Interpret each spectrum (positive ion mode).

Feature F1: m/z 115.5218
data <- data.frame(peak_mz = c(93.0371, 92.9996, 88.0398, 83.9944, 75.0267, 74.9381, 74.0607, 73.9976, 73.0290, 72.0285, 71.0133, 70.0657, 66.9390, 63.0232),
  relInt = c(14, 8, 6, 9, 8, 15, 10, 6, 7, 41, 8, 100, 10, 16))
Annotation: Unassigned. Retention time: 22.5 min.

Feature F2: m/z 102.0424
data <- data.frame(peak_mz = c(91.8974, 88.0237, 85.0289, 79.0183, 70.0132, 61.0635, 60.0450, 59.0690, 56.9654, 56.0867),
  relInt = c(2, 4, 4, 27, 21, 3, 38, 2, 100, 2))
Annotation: Small ions: 60.0450 C2H6NO+. Retention time: 22.5 min.

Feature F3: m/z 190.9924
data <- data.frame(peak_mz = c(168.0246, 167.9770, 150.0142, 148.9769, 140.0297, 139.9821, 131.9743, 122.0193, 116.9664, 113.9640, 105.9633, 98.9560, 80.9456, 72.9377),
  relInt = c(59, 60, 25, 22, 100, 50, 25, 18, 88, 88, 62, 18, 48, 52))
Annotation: Reads as inorganic or metal-containing ion. Retention time: 22.8 min.

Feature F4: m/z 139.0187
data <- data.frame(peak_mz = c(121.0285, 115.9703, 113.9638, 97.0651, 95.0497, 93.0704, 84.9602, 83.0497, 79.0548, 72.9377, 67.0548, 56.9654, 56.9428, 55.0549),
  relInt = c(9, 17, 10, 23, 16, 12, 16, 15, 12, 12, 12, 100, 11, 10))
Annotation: No confident match or formula. Retention time: 24.9 min.

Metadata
Organism: Arabidopsis thaliana
Acquired on: Q Exactive
Genotype: wild type (Col)
Treatment: wounding
Material: leaves
Setting: far-red enriched light
Extract: methanol-water (1:1)
Method: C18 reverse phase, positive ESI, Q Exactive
Time: 6 h after wounding
Project: Athaliana WT mutant 0-6h positive mode
